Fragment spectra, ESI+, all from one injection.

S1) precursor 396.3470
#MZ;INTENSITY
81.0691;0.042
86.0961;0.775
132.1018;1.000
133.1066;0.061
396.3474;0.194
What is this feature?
C24H46NO3+; most likely C24H45NO3 as [M+H]+. No structure assigned. Eluted at 17.0 min.
Peak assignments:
  81.0691: C6H9+
  86.0961: C5H12N+
  132.1018: C6H14NO2+
  396.3474: C24H46NO3+ (precursor)

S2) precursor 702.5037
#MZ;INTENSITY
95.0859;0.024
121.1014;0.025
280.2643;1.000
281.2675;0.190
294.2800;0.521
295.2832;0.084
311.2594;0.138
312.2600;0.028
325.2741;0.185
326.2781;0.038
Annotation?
Tentatively CCCCCCC=CCCCCCCCC(=O)OCC(O)COP(=O)(O)OCCNC(=O)CCCCCCCC=CCCCCCCC or a related isomer (C38H72NO8P, [M+H]+). Eluted at 19.1 min.
Peak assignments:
  280.2643: C18H34NO+
  294.2800: C19H36NO+
  311.2594: C19H35O3+
  325.2741: C20H37O3+
Chance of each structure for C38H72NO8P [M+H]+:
  CCCCCCC=CCCCCCCCC(=O)OCC(O)COP(=O)(O)OCCNC(=O)CCCCCCCC=CCCCCCCC 0.36
  CCCCCCC=CCCCCCCCC(=O)NCCOP(=O)(O)OCC(O)COC(=O)CCCCCCCC=CCCCCCCC 0.23
  not listed 0.41

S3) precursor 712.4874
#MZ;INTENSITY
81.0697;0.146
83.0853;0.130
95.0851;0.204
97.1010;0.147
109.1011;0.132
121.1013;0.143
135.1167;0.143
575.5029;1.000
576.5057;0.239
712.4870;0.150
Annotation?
Formula candidates: C37H72NNaO8P+ 0.11. Small ions: 135.1167 C10H15+, 121.1013 C9H13+, 109.1011 C8H13+, 97.1010 C7H13+, 95.0851 C7H11+, 83.0853 C6H11+, 81.0697 C6H9+. Eluted at 18.2 min.

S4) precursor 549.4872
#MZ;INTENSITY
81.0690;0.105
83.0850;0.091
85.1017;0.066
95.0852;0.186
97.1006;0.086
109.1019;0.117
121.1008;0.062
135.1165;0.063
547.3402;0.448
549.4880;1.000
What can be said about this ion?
Composition C35H65O4+; not identified further. This scan alone may not settle the call. Eluted at 18.5 min.
Peak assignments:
  81.0690: C6H9+
  83.0850: C6H11+
  85.1017: C6H13+
  95.0852: C7H11+
  97.1006: C7H13+
  109.1019: C8H13+
  121.1008: C9H13+
  135.1165: C10H15+
  549.4880: C35H65O4+ (precursor)

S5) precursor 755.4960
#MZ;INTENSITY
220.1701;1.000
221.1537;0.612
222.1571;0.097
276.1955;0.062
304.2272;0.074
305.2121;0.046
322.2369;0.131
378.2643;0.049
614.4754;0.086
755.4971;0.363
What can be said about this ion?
Formula candidates: C40H72N2O9P+ 0.08. Eluted at 17.4 min.

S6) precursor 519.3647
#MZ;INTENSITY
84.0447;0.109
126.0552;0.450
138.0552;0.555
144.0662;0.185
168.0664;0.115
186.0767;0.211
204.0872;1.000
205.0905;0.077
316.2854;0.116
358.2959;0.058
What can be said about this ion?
Losses from the precursor: C8H13NO5 to 316.2854. Small ions: 144.0662 C6H10NO3+, 84.0447 C4H6NO+. Eluted at 12.4 min.

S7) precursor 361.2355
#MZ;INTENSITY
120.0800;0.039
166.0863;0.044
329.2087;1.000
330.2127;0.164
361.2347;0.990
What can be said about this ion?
Ion formula probably C20H34NaO4+. Eluted at 14.5 min.
Peak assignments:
  329.2087: C19H30NaO3+
  361.2347: C20H34NaO4+ (precursor)

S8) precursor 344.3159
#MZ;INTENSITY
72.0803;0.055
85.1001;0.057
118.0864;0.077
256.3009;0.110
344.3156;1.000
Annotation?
C20H42NO3+; most likely C20H41NO3 as [M+H]+. No structure assigned. Eluted at 15.6 min.
Peak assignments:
  72.0803: C4H10N+
  85.1001: C6H13+
  118.0864: C5H12NO2+
  256.3009: C17H38N+
  344.3156: C20H42NO3+ (precursor)

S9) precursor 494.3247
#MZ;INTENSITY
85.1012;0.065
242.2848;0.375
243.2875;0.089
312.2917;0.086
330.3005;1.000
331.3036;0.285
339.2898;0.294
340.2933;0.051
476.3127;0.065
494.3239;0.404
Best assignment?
Ion formula probably C24H49NO7P+. Eluted at 13.2 min.
Peak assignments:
  85.1012: C6H13+
  242.2848: C16H36N+
  312.2917: C19H38NO2+
  330.3005: C19H40NO3+
  339.2898: C21H39O3+
  476.3127: C24H47NO6P+
  494.3239: C24H49NO7P+ (precursor)

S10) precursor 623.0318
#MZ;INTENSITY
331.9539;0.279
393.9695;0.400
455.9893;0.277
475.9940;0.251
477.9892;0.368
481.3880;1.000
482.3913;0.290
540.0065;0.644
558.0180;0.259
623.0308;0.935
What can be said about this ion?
Not annotated. Eluted at 13.8 min.

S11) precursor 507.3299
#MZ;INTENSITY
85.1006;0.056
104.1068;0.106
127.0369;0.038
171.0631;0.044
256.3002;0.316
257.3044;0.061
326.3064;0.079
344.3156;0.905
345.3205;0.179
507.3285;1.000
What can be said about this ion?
Small ions: 104.1068 C5H14NO+, 85.1006 C6H13+. Eluted at 13.9 min.

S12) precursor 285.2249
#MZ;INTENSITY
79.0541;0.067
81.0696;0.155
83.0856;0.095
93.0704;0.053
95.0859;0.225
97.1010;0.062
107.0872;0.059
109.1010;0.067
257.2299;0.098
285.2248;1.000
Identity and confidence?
Formula candidates: C17H33OS+ 0.71. Under C17H33OS+: main product ions: 257.2299 C16H33S+, 109.1010 C8H13+, 97.1010 C7H13+, 95.0859 C7H11+, 93.0704 C7H9+, 83.0856 C6H11+, 81.0696 C6H9+, 79.0541 C6H7+. Losses from the precursor: CO to 257.2299. Eluted at 16.1 min.

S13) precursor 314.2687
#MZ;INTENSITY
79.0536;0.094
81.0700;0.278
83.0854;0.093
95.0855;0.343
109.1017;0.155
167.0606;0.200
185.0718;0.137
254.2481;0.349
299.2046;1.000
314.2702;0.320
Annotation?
Ion formula probably C18H36NO3+. Eluted at 11.0 min.

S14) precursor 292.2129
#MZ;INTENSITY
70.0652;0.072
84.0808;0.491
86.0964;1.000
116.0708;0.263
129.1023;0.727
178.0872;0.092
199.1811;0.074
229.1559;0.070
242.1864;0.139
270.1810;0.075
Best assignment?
Small ions: 116.0708 C5H10NO2+, 86.0964 C5H12N+, 84.0808 C5H10N+, 70.0652 C4H8N+. Eluted at 6.3 min.

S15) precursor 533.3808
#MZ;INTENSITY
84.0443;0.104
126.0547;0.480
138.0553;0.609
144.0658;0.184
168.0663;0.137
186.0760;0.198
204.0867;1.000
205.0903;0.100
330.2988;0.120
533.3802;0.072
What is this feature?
Tentatively Deinococcucin A, CCCCCCCCCCCCCCCCNC(=O)C(O)COC1OC(CO)C(O)C(O)C1NC(C)=O or a related isomer (C27H52N2O8, [M+H]+). Eluted at 13.1 min.
Peak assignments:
  84.0443: C4H6NO+
  126.0547: C6H8NO2+
  138.0553: C7H8NO2+
  144.0658: C6H10NO3+
  168.0663: C8H10NO3+
  186.0760: C8H12NO4+
  204.0867: C8H14NO5+
  330.2988: C19H40NO3+
  533.3802: C27H53N2O8+ (precursor)
Chance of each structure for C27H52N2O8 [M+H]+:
  Deinococcucin A, CCCCCCCCCCCCCCCCNC(=O)C(O)COC1OC(CO)C(O)C(O)C1NC(C)=O 0.57
  not listed 0.43

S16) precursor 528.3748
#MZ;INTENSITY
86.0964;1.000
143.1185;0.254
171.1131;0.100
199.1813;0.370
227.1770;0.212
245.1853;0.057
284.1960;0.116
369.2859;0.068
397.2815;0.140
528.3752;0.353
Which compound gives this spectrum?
Tentatively CC(C)CC(N)C(=O)NC(C(=O)NC(C)C(=O)NC(CC(C)C)C(=O)NC(CC(C)C)C(=O)O)C(C)C or a related isomer (C26H49N5O6, [M+H]+). Eluted at 8.0 min.
Peak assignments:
  86.0964: C5H12N+
  143.1185: C7H15N2O+
  171.1131: C8H15N2O2+
  199.1813: C11H23N2O+
  227.1770: C12H23N2O2+
  245.1853: C12H25N2O3+
  284.1960: C14H26N3O3+
  369.2859: C19H37N4O3+
  397.2815: C20H37N4O4+
  528.3752: C26H50N5O6+ (precursor)

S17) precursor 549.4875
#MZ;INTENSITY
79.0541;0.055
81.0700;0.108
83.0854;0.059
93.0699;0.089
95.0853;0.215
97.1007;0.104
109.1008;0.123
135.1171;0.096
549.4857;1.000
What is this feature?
C35H65O4+; most likely C35H66O5 as [M+H-H2O]+. No structure assigned. Eluted at 23.8 min.
Peak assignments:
  79.0541: C6H7+
  81.0700: C6H9+
  83.0854: C6H11+
  93.0699: C7H9+
  95.0853: C7H11+
  97.1007: C7H13+
  109.1008: C8H13+
  135.1171: C10H15+
  549.4857: C35H65O4+ (precursor)

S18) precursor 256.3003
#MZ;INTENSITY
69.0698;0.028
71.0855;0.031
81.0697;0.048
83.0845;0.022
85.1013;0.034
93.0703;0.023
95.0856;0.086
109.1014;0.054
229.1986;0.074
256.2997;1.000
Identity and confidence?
Ion formula probably C17H38N+. Eluted at 14.6 min.

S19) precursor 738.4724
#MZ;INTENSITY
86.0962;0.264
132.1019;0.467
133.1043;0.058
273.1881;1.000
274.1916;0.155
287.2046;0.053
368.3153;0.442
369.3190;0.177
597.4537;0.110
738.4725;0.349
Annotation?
Losses from the precursor: C2H8NO4P to 597.4537. Small ions: 86.0962 C5H12N+. Eluted at 15.7 min.

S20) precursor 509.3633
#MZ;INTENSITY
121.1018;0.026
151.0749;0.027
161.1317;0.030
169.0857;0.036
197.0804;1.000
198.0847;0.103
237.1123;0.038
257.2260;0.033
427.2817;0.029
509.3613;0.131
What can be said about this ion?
Formula candidates: C33H49O4+ 0.78. Top candidate: [M+H]+ of C33H48O4. Eluted at 17.4 min.

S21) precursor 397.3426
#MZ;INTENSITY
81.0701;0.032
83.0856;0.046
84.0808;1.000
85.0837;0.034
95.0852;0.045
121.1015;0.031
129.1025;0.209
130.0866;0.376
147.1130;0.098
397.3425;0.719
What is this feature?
Likely the lipid FA 17:1 amide of lysine (C23H44N2O3, [M+H]+). Eluted at 12.5 min.
Peak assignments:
  83.0856: C6H11+
  84.0808: C5H10N+
  95.0852: C7H11+
  129.1025: C6H13N2O+
  130.0866: C6H12NO2+
  147.1130: C6H15N2O2+
  397.3425: C23H45N2O3+ (precursor)

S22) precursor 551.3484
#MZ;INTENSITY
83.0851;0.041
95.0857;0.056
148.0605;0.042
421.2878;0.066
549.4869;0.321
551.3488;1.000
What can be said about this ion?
Composition C28H52N2NaO5S+; not identified further. Another ion of the same compound would help confirm this. Eluted at 15.7 min.

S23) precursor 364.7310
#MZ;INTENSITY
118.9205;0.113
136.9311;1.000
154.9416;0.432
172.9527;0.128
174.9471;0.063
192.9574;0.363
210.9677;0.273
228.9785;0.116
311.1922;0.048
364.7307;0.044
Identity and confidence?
Likely inorganic or metal-containing ion. Eluted at 24.0 min.

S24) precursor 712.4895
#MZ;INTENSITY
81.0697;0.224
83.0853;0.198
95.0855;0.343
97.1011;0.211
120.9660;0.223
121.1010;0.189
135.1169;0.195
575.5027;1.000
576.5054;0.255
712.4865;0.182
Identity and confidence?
Small ions: 135.1169 C10H15+, 121.1010 C9H13+, 97.1011 C7H13+, 95.0855 C7H11+, 83.0853 C6H11+, 81.0697 C6H9+. Eluted at 23.6 min.

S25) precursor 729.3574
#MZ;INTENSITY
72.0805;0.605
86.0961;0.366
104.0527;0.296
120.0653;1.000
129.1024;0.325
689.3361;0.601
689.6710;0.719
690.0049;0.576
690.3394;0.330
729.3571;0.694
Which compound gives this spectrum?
Small ions: 120.0653 C4H10NO3+, 86.0961 C5H12N+, 72.0805 C4H10N+. Eluted at 11.2 min.

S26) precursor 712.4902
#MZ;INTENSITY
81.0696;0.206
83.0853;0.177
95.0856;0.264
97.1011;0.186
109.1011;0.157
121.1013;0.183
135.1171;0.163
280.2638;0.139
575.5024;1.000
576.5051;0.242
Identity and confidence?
Formula candidates: C39H71NO8P+ 0.52; C37H72NNaO8P+ 0.11. Top candidate: [M+H]+ of C39H70NO8P. Under C39H71NO8P+: peaks explained: 575.5024 C37H67O4+, 280.2638 C18H34NO+, 135.1171 C10H15+, 121.1013 C9H13+, 109.1011 C8H13+, 97.1011 C7H13+, 95.0856 C7H11+, 83.0853 C6H11+, 81.0696 C6H9+. Eluted at 20.3 min.

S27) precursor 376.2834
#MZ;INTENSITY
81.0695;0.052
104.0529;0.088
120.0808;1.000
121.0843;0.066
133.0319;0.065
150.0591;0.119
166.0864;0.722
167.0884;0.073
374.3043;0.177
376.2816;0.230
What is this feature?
Tentatively N-Tetradecanoylphenylalanine, CCCCCCCCCCCCCC(=O)NC(Cc1ccccc1)C(=O)O or a related isomer (C23H37NO3, [M+H]+). Likely class: Carboxylic acids and derivatives. Eluted at 15.3 min.
Peak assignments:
  81.0695: C6H9+
  120.0808: C8H10N+
  166.0864: C9H12NO2+
  376.2816: C23H38NO3+ (precursor)
Chance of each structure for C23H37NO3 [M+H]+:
  N-Tetradecanoylphenylalanine, CCCCCCCCCCCCCC(=O)NC(Cc1ccccc1)C(=O)O 0.67
  not listed 0.33

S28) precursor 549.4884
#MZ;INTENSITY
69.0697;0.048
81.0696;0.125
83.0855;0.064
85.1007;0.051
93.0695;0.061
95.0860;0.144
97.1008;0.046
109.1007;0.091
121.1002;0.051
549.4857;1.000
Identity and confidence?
C35H65O4+; most likely C35H66O5 as [M+H-H2O]+. No structure assigned. Eluted at 19.3 min.
Peak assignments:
  69.0697: C5H9+
  81.0696: C6H9+
  83.0855: C6H11+
  85.1007: C6H13+
  93.0695: C7H9+
  95.0860: C7H11+
  97.1008: C7H13+
  109.1007: C8H13+
  121.1002: C9H13+
  549.4857: C35H65O4+ (precursor)

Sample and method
Species: Pseudoalteromonas
Acquired on: impact II
This injection: material: bacterial culture from coral isolate; extract: dried (lyophilized) material
